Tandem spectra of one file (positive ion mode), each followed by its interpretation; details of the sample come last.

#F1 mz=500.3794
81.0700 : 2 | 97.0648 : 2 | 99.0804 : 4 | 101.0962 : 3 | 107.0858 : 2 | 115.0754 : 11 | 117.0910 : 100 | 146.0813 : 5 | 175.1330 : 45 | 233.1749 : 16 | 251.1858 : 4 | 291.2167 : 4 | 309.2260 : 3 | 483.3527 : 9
[M+NH4]+ of C24H50O9, probably PPG (8), CC(O)COC(C)COC(C)COC(C)COC(C)COC(C)COC(C)COC(C)CO. Class: Organooxygen compounds. Estimated probability 0.76. Retention 470 s.
Structure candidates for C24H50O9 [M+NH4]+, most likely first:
PPG (8), CC(O)COC(C)COC(C)COC(C)COC(C)COC(C)COC(C)COC(C)CO 0.76
OCCCOCCCOCCCOCCCOCCCOCCCOCCCOCCCO 0.05
CC(O)COC(C)COC(C)COC(C)COCC(C)OCC(C)OCC(C)OCC(C)O 0.04
other 0.15
Peaks:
115.0754 = C6H11O2+
117.0910 = C6H13O2+
175.1330 = C9H19O3+
233.1749 = C12H25O4+
483.3527 = C24H51O9+ loss of NH3

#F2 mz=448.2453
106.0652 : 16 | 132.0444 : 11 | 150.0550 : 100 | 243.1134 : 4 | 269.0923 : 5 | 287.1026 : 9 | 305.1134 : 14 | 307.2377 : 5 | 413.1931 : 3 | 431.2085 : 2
Tentative composition C23H34N3O6+. Estimated probability 0.62. Retention 469 s.
Structure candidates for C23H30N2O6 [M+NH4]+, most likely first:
O=C(Nc1ccc(Cc2ccc(NC(=O)OCCCCO)cc2)cc1)OCCCCO 0.14
other 0.86
Peaks:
106.0652 = C7H8N+
132.0444 = C8H6NO+
150.0550 = C8H8NO2+
287.1026 = C15H15N2O4+
305.1134 = C15H17N2O5+
307.2377 = C18H31N2O2+

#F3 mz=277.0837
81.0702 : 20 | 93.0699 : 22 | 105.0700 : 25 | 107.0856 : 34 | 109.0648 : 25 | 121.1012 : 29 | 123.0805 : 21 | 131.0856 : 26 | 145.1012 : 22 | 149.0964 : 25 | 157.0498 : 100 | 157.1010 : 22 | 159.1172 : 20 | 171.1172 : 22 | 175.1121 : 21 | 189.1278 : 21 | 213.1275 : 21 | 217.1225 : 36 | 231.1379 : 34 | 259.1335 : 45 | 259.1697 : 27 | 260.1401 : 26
Fragments with one fitting formula: 157.1010 C12H13+, 157.0498 C7H9O4+, 149.0964 C10H13O+, 131.0856 C10H11+, 123.0805 C8H11O+, 121.1012 C9H13+, 109.0648 C7H9O+, 107.0856 C8H11+, 105.0700 C8H9+, 93.0699 C7H9+, 81.0702 C6H9+. No formula scored well. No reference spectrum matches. Retention 461 s.

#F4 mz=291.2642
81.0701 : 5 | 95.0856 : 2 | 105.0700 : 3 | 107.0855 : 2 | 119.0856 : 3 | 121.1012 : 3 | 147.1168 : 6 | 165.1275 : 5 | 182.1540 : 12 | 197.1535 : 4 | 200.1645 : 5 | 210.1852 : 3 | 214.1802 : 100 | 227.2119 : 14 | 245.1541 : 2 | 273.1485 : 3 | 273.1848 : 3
Fragments with one fitting formula: 81.0701 C6H9+. Tentative formulas, best first: C15H35N2O3+ 0.16. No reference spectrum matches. Retention 466 s.

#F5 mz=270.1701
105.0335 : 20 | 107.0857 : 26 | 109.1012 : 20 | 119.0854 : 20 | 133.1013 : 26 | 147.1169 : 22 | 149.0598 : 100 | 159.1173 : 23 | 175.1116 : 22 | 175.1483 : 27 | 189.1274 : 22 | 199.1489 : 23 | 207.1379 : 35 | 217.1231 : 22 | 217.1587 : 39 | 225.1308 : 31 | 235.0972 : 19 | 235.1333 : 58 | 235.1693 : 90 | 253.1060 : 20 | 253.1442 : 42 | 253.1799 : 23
Likely formula C14H20O4 ([M+NH4]+, ion C14H24NO4+). Estimated probability 0.76. Retention 453 s.
Peaks:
105.0335 = C7H5O+
107.0857 = C8H11+
109.1012 = C8H13+
119.0854 = C9H11+
133.1013 = C10H13+
147.1169 = C11H15+
159.1173 = C12H15+
175.1116 = C12H15O+ loss of C2H9NO3
175.1483 = C13H19+ loss of CH5NO4
189.1274 = C13H17O+ loss of CH7NO3
207.1379 = C13H19O2+ loss of CH5NO2
217.1231 = C14H17O2+ loss of 2 H2O + NH3
235.1333 = C14H19O3+ loss of H2O + NH3
253.1442 = C14H21O4+ loss of NH3

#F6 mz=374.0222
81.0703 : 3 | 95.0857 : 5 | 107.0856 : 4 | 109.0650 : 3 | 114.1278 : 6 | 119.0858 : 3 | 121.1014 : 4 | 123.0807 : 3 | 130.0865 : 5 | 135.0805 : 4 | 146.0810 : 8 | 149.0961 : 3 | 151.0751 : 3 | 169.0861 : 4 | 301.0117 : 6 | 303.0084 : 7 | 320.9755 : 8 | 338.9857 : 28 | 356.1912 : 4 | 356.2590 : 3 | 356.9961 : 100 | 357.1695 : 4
Tentative composition C15H15Cl3N3O2+. Estimated probability 0.59. Retention 445 s.
Peaks:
95.0857 = C7H11+
130.0865 = C6H12NO2+
320.9755 = C15H8Cl3N2+ loss of 2 H2O + NH3
338.9857 = C15H10Cl3N2O+ loss of H2O + NH3
356.9961 = C15H12Cl3N2O2+ loss of NH3

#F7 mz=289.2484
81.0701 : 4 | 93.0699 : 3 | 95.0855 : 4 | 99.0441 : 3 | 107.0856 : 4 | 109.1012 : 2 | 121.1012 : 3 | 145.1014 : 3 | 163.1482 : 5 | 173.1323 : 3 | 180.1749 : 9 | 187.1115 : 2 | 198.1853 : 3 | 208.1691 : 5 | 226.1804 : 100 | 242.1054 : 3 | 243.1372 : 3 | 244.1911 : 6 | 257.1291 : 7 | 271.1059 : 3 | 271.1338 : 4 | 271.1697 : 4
Tentative composition C15H33N2O3+. Estimated probability 0.61. Retention 448 s.
Peaks:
81.0701 = C6H9+
107.0856 = C8H11+
163.1482 = C12H19+
180.1749 = C12H22N+
208.1691 = C13H22NO+ loss of C2H11NO2
226.1804 = C13H24NO2+ loss of C2H9NO
244.1911 = C13H26NO3+ loss of C2H7N

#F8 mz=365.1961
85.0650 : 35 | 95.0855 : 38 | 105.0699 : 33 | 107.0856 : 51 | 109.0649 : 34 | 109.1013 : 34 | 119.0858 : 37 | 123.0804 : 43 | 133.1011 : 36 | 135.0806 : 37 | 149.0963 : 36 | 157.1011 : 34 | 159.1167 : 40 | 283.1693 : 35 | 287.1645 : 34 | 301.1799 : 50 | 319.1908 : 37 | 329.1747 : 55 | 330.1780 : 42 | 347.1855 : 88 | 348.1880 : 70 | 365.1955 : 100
Likely formula C20H28O6 ([M+H]+, ion C20H29O6+). Estimated probability 0.83. Retention 462 s.
Peaks:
85.0650 = C5H9O+
95.0855 = C7H11+
105.0699 = C8H9+
107.0856 = C8H11+
109.0649 = C7H9O+
109.1013 = C8H13+
119.0858 = C9H11+
123.0804 = C8H11O+
133.1011 = C10H13+
135.0806 = C9H11O+
149.0963 = C10H13O+
157.1011 = C12H13+
159.1167 = C12H15+
283.1693 = C19H23O2+ loss of CH6O4
287.1645 = C18H23O3+ loss of C2H6O3
301.1799 = C19H25O3+ loss of CH2O2 + H2O
319.1908 = C19H27O4+ loss of CH2O2
329.1747 = C20H25O4+ loss of 2 H2O
347.1855 = C20H27O5+ loss of H2O
365.1955 = C20H29O6+ (precursor)

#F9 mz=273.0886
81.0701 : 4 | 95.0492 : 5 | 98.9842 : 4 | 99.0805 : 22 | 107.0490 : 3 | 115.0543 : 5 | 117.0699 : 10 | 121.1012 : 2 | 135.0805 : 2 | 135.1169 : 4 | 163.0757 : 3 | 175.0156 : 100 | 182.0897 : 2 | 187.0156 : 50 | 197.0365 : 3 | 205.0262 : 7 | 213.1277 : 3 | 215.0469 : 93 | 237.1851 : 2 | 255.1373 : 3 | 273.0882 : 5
Tentative composition C12H18O5P+. Estimated probability 0.78. Retention 460 s.
Peaks:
95.0492 = C6H7O+
98.9842 = H4O4P+
99.0805 = C6H11O+
115.0543 = C9H7+
117.0699 = C9H9+
135.1169 = C10H15+
175.0156 = C6H8O4P+ loss of C6H10O
187.0156 = C7H8O4P+ loss of C5H10O
205.0262 = C7H10O5P+ loss of C5H8
215.0469 = C9H12O4P+ loss of C3H6O
273.0882 = C12H18O5P+ (precursor)

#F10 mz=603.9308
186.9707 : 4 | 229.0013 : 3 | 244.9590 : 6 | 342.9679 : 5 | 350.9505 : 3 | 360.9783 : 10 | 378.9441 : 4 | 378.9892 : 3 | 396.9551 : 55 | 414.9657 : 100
Likely inorganic or metal-containing ion. Estimated probability 0.80. Retention 455 s.

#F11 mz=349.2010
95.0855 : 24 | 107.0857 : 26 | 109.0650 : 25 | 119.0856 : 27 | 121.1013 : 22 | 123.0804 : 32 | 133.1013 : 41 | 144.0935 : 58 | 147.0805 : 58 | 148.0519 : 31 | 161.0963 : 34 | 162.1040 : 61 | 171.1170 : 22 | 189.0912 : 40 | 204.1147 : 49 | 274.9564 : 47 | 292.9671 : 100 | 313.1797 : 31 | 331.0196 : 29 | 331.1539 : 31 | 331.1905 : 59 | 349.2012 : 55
Likely formula C20H28O5 ([M+H]+, ion C20H29O5+). Estimated probability 0.73. Retention 441 s.
Peaks:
95.0855 = C7H11+
107.0857 = C8H11+
109.0650 = C7H9O+
119.0856 = C9H11+
121.1013 = C9H13+
123.0804 = C8H11O+
133.1013 = C10H13+
144.0935 = C11H12+•
147.0805 = C10H11O+
148.0519 = C9H8O2+•
161.0963 = C11H13O+
162.1040 = C11H14O+•
171.1170 = C13H15+
189.0912 = C12H13O2+
204.1147 = C13H16O2+•
313.1797 = C20H25O3+ loss of 2 H2O
331.1905 = C20H27O4+ loss of H2O
349.2012 = C20H29O5+ (precursor)

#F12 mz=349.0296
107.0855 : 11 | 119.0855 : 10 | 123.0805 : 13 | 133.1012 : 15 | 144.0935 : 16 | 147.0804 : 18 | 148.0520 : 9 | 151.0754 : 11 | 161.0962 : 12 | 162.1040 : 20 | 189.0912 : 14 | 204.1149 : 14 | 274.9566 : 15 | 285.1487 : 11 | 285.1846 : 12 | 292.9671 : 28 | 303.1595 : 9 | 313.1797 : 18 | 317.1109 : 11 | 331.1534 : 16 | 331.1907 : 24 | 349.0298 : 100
Mass differences fit C4H8 to 292.9671. Fragments with one fitting formula: 133.1012 C10H13+, 123.0805 C8H11O+, 119.0855 C9H11+, 107.0855 C8H11+. No formula scored well. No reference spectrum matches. Retention 442 s.

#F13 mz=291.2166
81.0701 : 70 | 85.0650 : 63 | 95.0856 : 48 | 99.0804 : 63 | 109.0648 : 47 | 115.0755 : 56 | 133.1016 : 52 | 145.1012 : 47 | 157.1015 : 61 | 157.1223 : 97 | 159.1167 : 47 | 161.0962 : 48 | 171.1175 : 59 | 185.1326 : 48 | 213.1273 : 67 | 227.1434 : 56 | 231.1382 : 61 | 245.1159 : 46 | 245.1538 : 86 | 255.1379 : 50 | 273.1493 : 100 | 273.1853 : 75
Tentative composition C15H31O5+. A better scan would help confirm this. Estimated probability 0.74. Retention 455 s.
Peaks:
81.0701 = C6H9+
85.0650 = C5H9O+
95.0856 = C7H11+
99.0804 = C6H11O+
109.0648 = C7H9O+
115.0755 = C6H11O2+
133.1016 = C10H13+
145.1012 = C11H13+
157.1015 = C12H13+
157.1223 = C9H17O2+
159.1167 = C12H15+

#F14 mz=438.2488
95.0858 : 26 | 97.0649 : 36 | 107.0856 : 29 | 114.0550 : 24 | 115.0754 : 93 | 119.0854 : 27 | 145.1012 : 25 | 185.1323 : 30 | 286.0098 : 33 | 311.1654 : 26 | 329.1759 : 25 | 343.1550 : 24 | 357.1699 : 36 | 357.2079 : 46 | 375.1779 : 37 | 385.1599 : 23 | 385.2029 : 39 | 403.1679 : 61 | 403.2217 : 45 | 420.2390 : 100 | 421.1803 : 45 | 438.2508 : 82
Tentative composition C23H36NO7+. Estimated probability 0.80. Retention 463 s.
Peaks:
95.0858 = C7H11+
97.0649 = C6H9O+
107.0856 = C8H11+
114.0550 = C5H8NO2+
115.0754 = C6H11O2+
119.0854 = C9H11+
145.1012 = C11H13+
185.1323 = C14H17+
311.1654 = C20H23O3+
329.1759 = C20H25O4+
343.1550 = C20H23O5+ loss of C3H13NO2
357.1699 = C21H25O5+ loss of C2H11NO2
420.2390 = C23H34NO6+ loss of H2O
438.2508 = C23H36NO7+ (precursor)

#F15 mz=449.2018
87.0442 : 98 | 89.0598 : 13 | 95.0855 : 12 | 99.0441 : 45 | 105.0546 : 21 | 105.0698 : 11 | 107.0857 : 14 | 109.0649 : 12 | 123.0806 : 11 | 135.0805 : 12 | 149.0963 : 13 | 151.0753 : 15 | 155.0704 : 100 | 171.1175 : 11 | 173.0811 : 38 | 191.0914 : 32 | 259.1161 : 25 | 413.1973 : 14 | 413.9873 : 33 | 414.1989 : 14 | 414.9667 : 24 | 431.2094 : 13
Tentatively CC(O)CC(=O)OC(C)CC(=O)OC(C)CC(=O)OC(C)CC(=O)OC(C)CC(=O)O or a related isomer (C20H32O11, [M+H]+). Class: Carboxylic acids and derivatives. Estimated probability 0.51. Retention 440 s.
Structure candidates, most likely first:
CC(O)CC(=O)OC(C)CC(=O)OC(C)CC(=O)OC(C)CC(=O)OC(C)CC(=O)O as [M+H]+ 0.27
CC(O)CC(=O)OCC(OC(=O)CC(C)O)C(COC(=O)CC(C)O)OC(=O)CC(C)O as [M+H-H2O]+ 0.04
other 0.69
Peaks:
87.0442 = C4H7O2+
89.0598 = C4H9O2+
95.0855 = C7H11+
99.0441 = C5H7O2+
105.0546 = C4H9O3+
105.0698 = C8H9+
107.0857 = C8H11+
109.0649 = C7H9O+
123.0806 = C8H11O+
135.0805 = C9H11O+
149.0963 = C10H13O+
151.0753 = C9H11O2+
155.0704 = C8H11O3+
171.1175 = C13H15+
173.0811 = C8H13O4+
191.0914 = C8H15O5+

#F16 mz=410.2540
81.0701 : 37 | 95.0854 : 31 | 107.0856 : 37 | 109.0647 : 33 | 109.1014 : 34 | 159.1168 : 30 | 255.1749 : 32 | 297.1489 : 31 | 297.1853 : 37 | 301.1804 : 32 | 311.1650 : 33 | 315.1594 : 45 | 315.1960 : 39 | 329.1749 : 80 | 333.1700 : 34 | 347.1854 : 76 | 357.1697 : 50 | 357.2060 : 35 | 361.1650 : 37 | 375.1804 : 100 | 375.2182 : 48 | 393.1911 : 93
Likely formula C22H32O6 ([M+NH4]+, ion C22H36NO6+). Estimated probability 0.95. Retention 468 s.
Peaks:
81.0701 = C6H9+
95.0854 = C7H11+
107.0856 = C8H11+
109.0647 = C7H9O+
109.1014 = C8H13+
159.1168 = C12H15+
297.1489 = C19H21O3+
297.1853 = C20H25O2+
301.1804 = C19H25O3+
311.1650 = C20H23O3+ loss of C2H13NO3
315.1594 = C19H23O4+ loss of C3H13NO2
315.1960 = C20H27O3+ loss of C2H9NO3
329.1749 = C20H25O4+ loss of C2H11NO2
333.1700 = C19H25O5+ loss of C3H11NO
347.1854 = C20H27O5+ loss of C2H9NO
357.2060 = C22H29O4+ loss of 2 H2O + NH3

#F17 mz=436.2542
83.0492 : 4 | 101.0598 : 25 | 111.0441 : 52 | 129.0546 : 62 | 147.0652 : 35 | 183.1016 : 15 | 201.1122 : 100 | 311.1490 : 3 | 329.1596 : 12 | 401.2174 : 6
[M+NH4]+ of C20H34O9; best candidate, uncertain: (AA-BD)2 linear, O=C(O)CCCCC(=O)OCCCCOC(=O)CCCCC(=O)OCCCCO. Class: Hydroxy acids and derivatives. Estimated probability 0.63. Retention 448 s.
Structure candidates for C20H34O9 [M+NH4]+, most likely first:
(AA-BD)2 linear, O=C(O)CCCCC(=O)OCCCCOC(=O)CCCCC(=O)OCCCCO 0.63
other 0.37
Peaks:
83.0492 = C5H7O+
101.0598 = C5H9O2+
111.0441 = C6H7O2+
129.0546 = C6H9O3+
147.0652 = C6H11O4+
183.1016 = C10H15O3+
201.1122 = C10H17O4+
401.2174 = C20H33O8+ loss of H2O + NH3

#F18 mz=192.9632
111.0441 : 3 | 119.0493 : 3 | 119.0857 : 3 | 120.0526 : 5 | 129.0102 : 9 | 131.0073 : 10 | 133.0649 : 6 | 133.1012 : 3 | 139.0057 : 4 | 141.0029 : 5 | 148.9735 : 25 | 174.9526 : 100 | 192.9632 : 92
Tentative composition C7H5Cl2O2+. The selected precursor is its M+2 isotope peak. Retention 447 s.

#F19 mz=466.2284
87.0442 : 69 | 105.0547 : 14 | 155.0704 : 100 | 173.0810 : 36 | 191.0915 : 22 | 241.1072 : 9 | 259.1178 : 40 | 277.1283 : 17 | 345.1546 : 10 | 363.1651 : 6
[M+NH4]+ of C20H32O11, probably CC(O)CC(=O)OC(C)CC(=O)OC(C)CC(=O)OC(C)CC(=O)OC(C)CC(=O)O. Estimated probability 0.74. Retention 439 s.
Structure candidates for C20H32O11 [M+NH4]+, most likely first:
CC(O)CC(=O)OC(C)CC(=O)OC(C)CC(=O)OC(C)CC(=O)OC(C)CC(=O)O 0.74
other 0.26
Peaks:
87.0442 = C4H7O2+
105.0547 = C4H9O3+
155.0704 = C8H11O3+
173.0810 = C8H13O4+
191.0915 = C8H15O5+
241.1072 = C12H17O5+
259.1178 = C12H19O6+
277.1283 = C12H21O7+
345.1546 = C16H25O8+
363.1651 = C16H27O9+

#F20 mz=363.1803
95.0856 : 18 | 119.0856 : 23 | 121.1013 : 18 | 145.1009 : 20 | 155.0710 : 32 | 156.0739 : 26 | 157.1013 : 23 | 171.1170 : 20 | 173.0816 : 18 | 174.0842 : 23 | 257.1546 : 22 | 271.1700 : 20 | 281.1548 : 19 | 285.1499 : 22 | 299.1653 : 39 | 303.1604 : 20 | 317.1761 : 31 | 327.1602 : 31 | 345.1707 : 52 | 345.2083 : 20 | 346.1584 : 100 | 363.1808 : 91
Likely formula C20H26O6 ([M+H]+, ion C20H27O6+). Estimated probability 0.87. Retention 454 s.
Peaks:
95.0856 = C7H11+
119.0856 = C9H11+
121.1013 = C9H13+
145.1009 = C11H13+
155.0710 = C8H11O3+
157.1013 = C12H13+
171.1170 = C13H15+
173.0816 = C8H13O4+
257.1546 = C17H21O2+
271.1700 = C18H23O2+ loss of C2H4O4
281.1548 = C19H21O2+ loss of CH6O4
299.1653 = C19H23O3+ loss of CH2O2 + H2O
327.1602 = C20H23O4+ loss of 2 H2O
345.1707 = C20H25O5+ loss of H2O
363.1808 = C20H27O6+ (precursor)

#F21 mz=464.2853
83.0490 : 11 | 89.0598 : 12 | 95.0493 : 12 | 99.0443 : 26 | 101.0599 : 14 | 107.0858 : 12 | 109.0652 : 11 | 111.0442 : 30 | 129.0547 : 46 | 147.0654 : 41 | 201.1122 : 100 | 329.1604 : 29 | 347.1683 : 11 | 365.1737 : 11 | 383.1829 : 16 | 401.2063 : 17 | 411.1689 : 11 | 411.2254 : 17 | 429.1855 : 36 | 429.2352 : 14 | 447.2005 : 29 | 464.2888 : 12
Likely formula C22H38O9 ([M+NH4]+, ion C22H42NO9+). Estimated probability 0.84. Retention 449 s.
Peaks:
83.0490 = C5H7O+
89.0598 = C4H9O2+
95.0493 = C6H7O+
99.0443 = C5H7O2+
101.0599 = C5H9O2+
107.0858 = C8H11+
109.0652 = C7H9O+
111.0442 = C6H7O2+
129.0547 = C6H9O3+
147.0654 = C6H11O4+
201.1122 = C10H17O4+
464.2888 = C22H42NO9+ (precursor)

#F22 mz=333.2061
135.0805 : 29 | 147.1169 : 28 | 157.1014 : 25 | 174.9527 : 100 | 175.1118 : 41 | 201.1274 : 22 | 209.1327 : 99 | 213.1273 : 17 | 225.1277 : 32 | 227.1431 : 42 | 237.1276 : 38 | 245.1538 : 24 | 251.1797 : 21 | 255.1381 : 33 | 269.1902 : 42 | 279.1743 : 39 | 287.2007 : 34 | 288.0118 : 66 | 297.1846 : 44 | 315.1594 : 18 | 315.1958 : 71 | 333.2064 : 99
The ion is C20H29O4+. Estimated probability 1.00. Retention 443 s.
Peaks:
135.0805 = C9H11O+
147.1169 = C11H15+
157.1014 = C12H13+
175.1118 = C12H15O+
201.1274 = C14H17O+
213.1273 = C15H17O+
227.1431 = C16H19O+
237.1276 = C17H17O+ loss of C3H12O3
245.1538 = C16H21O2+ loss of C4H8O2
251.1797 = C19H23+ loss of CH6O4
255.1381 = C17H19O2+ loss of C3H10O2
269.1902 = C19H25O+ loss of CH2O2 + H2O
279.1743 = C20H23O+ loss of 3 H2O
287.2007 = C19H27O2+ loss of CH2O2
297.1846 = C20H25O2+ loss of 2 H2O
315.1958 = C20H27O3+ loss of H2O
333.2064 = C20H29O4+ (precursor)

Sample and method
Source given for the study: environmental samples
MS platform: Q Exactive
Study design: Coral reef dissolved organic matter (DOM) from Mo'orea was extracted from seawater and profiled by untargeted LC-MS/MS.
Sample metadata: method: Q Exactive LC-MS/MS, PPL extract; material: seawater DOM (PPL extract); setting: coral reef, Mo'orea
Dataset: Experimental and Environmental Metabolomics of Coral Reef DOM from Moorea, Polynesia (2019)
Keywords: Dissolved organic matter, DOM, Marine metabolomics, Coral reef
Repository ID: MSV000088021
